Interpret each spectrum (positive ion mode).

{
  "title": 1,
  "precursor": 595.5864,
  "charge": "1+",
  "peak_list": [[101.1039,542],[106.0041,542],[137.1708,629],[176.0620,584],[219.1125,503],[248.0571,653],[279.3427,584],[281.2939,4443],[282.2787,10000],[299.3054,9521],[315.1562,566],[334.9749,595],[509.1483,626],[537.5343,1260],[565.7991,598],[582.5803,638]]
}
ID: Candidate ion formulas, none certain: C36H75N4O2+, score 0.23. Eluted at 57.4 min.

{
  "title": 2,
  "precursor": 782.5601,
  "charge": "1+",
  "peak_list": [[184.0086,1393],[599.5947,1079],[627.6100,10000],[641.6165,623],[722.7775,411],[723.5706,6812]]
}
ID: Ion formula probably C42H82NNaO8P+. A better scan would help confirm this. Eluted at 57.4 min.

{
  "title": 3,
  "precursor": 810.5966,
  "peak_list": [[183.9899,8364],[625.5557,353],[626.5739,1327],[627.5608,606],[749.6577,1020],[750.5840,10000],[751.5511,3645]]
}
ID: Ion formula probably C46H85NO8P+. A better scan would help confirm this. Eluted at 57.4 min.

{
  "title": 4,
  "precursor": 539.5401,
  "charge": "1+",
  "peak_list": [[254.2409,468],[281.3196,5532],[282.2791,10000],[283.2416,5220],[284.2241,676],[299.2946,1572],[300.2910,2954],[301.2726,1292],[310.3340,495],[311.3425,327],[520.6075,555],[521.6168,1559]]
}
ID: Ion formula probably C34H69N2O2+. The selected precursor is its M+2 isotope peak. (p = 0.61). Eluted at 57.5 min.

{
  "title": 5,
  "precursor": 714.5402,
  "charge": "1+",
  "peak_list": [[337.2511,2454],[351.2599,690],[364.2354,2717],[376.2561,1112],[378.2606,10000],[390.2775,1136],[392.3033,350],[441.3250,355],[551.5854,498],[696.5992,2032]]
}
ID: Composition C40H77NO7P+; not identified further. A better scan would help confirm this. Eluted at 57.5 min.

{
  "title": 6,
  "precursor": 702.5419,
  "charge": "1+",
  "peak_list": [[313.3143,325],[339.3373,2510],[364.3198,10000,"C23H42NO2+"],[390.3106,1874,"C21H45NO3P+"],[684.6182,1508]]
}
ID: Ion formula probably C39H77NO7P+. A better scan would help confirm this. (p = 0.70). Eluted at 57.7 min.

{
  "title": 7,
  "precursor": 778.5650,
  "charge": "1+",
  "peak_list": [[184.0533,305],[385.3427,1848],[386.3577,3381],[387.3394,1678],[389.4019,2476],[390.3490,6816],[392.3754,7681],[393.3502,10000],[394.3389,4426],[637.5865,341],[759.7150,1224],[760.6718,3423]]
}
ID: Ion formula probably C45H79NO7P+. The selected precursor is its M+2 isotope peak. Eluted at 57.7 min.

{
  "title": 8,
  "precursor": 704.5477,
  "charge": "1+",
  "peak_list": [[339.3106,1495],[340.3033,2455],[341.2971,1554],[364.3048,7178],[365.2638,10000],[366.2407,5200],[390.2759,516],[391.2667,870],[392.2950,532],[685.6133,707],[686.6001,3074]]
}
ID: Ion formula probably C39H77NO7P+. The selected precursor is its M+2 isotope peak. Eluted at 57.8 min.

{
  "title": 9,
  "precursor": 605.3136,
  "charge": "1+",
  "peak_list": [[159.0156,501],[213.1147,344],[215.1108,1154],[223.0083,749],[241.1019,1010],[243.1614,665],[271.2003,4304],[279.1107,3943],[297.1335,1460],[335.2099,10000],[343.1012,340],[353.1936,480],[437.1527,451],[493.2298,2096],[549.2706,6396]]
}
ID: Composition C33H51O6P2+; not identified further. A better scan would help confirm this. Eluted at 57.8 min.

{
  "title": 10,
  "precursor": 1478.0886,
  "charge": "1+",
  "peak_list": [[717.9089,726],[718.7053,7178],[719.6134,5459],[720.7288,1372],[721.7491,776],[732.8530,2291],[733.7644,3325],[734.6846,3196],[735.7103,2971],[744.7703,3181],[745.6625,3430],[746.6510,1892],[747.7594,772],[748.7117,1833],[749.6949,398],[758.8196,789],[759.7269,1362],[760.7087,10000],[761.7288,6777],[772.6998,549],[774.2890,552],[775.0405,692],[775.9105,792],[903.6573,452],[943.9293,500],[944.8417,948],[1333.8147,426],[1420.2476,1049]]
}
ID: Composition C82H156N2NaO14P2+; not identified further. This ion alone may not settle the call. Some main peaks are unassigned, so the spectrum may be mixed. Eluted at 57.8 min.

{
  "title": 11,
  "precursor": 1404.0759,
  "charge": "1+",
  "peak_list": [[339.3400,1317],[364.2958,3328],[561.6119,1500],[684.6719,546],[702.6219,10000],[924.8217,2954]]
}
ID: Composition C78H153N2O14P2+; not identified further. This ion alone may not settle the call. Some main peaks are unassigned, so the spectrum may be mixed. Eluted at 57.8 min.

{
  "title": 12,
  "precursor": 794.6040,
  "peak_list": [[184.0385,10000,"C11H6NO2+"],[526.4042,670],[554.4432,304],[653.6384,8032],[734.6497,1923],[735.6310,774]]
}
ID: A weak lead: PC 38:3, C46H86NO8P, [M+H-H2O]+. A better scan would help confirm this. (p = 0.67). Eluted at 57.9 min.

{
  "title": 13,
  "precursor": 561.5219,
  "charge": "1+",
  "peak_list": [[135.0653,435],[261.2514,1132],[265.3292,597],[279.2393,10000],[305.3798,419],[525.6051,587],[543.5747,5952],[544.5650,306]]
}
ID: Ion formula probably C37H69O3+. A better scan would help confirm this. Some main peaks are unassigned, so the spectrum may be mixed. Eluted at 57.9 min.

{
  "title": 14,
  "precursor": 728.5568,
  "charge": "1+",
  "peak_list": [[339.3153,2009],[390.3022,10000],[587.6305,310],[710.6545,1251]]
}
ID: A weak lead: PE 36:1, C41H80NO8P, [M+H-H2O]+. A better scan would help confirm this. (p = 0.70). Eluted at 58.0 min.

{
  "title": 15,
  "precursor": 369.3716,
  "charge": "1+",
  "peak_list": [[95.0851,3977,"C7H11+"],[97.0645,1665,"C6H9O+"],[97.1008,5068,"C7H13+"],[101.0593,1910,"C5H9O2+"],[103.0750,7773,"C5H11O2+"],[107.0851,2279,"C8H11+"],[109.1009,2942,"C8H13+"],[111.0802,1702,"C7H11O+"],[111.1166,1934,"C8H15+"],[117.0907,3953,"C6H13O2+"],[121.1010,3147,"C9H13+"],[125.0960,3125,"C8H13O+"],[131.1065,1594,"C7H15O2+"],[135.1167,4189,"C10H15+"],[139.1116,3440,"C9H15O+"],[149.1322,3989,"C11H17+"],[153.1272,2710,"C10H17O+"],[163.1479,2479,"C12H19+"],[167.1429,1768,"C11H19O+"],[173.1534,1704,"C10H21O2+"],[177.1637,1908,"C13H21+"],[187.1689,1578,"C11H23O2+"],[201.1845,1890,"C12H25O2+"],[215.2003,2219,"C13H27O2+"],[229.2156,1857,"C14H29O2+"],[243.2311,1829,"C15H31O2+"],[257.2474,1797,"C16H33O2+"],[369.3713,10000,"C24H49O2+ (precursor)"]]
}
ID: Ion formula probably C24H49O2+. Class: Fatty Acyls. (p = 0.89). Eluted at 58.1 min.

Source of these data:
Organism: Homo sapiens
MS platform: LTQ Orbitrap Velos
Run details: time: 24 hours; treatment: MERS-CoV expressing RFP infection; method: lipidomics, positive mode; material: Calu-3 2B4 cells
Study: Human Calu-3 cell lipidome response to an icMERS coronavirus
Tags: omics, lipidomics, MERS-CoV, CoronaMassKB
